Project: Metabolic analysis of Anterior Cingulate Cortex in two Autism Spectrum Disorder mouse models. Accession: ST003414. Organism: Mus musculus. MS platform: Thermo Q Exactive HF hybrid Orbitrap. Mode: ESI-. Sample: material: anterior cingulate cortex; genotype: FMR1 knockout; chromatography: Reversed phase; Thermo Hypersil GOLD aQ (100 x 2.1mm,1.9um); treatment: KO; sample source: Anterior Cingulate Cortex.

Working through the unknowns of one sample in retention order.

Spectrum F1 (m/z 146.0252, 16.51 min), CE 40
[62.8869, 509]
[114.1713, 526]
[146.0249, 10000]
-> Composition C8H4NO2-; not identified further. This scan alone may not settle the call.

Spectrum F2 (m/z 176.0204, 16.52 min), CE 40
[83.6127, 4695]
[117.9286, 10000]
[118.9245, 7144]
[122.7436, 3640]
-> Reads as inorganic or metal-containing ion. This scan alone may not settle the call.

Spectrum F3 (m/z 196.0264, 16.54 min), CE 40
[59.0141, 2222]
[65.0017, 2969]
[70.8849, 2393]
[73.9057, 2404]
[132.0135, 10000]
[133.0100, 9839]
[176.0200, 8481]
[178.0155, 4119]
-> Losses from the precursor: H2O to 178.0155, HF to 176.0200.

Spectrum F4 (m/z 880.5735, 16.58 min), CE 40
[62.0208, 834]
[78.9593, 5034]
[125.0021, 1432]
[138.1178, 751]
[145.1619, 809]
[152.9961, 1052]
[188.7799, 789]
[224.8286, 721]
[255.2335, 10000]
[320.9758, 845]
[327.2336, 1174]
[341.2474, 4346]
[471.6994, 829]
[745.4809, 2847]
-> Best ion formula, uncertain: C48H83NO11P-. This scan alone may not settle the call.
Peak formulas, by exact mass: 341.2474 C16H38O5P- | 327.2336 C22H31O2- | 255.2335 C16H31O2- | 152.9961 C3H6O5P- | 125.0021 C2H6O4P- | 78.9593 O3P-

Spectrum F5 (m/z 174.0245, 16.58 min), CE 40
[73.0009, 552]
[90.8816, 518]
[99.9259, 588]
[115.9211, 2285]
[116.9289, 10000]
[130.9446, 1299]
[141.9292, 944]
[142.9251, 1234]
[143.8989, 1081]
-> Reads as inorganic or metal-containing ion.

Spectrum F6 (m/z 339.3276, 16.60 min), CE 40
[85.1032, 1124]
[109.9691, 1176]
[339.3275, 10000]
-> Best ion formula, uncertain: C22H43O2-. This scan alone may not settle the call.

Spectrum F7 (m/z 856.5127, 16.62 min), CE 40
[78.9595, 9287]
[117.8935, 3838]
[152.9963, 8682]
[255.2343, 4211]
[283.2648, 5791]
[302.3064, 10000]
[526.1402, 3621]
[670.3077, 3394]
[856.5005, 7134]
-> Tentatively the lipid PS 40:6 (C46H78NO10P, [M+Na-2H]-). This ion alone may not settle the call.
Peak formulas, by exact mass: 302.3064 C18H40NO2- | 283.2648 C18H35O2- | 255.2343 C16H31O2- | 78.9595 O3P-

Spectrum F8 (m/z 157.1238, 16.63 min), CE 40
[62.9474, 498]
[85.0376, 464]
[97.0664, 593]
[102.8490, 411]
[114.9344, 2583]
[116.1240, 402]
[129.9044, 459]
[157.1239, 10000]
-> Composition C9H17O2-; not identified further.

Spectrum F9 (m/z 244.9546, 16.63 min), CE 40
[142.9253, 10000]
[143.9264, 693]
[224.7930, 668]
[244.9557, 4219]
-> Reads as inorganic or metal-containing ion. This scan alone may not settle the call.

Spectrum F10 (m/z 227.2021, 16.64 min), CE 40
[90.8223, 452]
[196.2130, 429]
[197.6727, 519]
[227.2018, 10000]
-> Best ion formula, uncertain: C14H27O2-. This scan alone may not settle the call.

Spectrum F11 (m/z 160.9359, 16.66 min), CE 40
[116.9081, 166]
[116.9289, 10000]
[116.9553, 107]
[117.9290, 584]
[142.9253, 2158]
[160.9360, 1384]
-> Reads as inorganic or metal-containing ion.

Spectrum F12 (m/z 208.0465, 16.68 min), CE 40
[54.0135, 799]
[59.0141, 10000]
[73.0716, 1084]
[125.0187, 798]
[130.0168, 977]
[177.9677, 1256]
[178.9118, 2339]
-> Ranked ion formulas (unconfirmed): C6H10NO7-, score 0.30. The spectrum may be mixed.

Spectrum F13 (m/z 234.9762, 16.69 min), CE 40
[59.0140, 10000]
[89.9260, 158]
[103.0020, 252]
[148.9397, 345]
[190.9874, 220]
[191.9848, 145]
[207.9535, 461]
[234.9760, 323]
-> Ranked ion formulas (unconfirmed): C6H4ClN2O6-, score 0.09.

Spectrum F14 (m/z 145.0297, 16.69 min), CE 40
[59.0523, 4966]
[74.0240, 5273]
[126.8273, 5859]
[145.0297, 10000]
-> Composition C9H5O2-; not identified further. Some main peaks are unassigned, so the spectrum may be mixed.

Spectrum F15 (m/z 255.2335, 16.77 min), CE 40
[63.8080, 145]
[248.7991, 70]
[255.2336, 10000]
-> Best ion formula, uncertain: C16H31O2-. This scan alone may not settle the call.

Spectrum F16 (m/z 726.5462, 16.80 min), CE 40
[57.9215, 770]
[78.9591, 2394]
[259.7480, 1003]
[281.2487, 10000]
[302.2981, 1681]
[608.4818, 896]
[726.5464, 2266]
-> C41H77NO7P-; most likely C41H78NO7P as [M-H]-. No structure assigned. This scan alone may not settle the call.
Peak formulas, by exact mass: 726.5464 precursor | 608.4818 C36H67NO4P- | 281.2487 C18H33O2- | 78.9591 O3P-
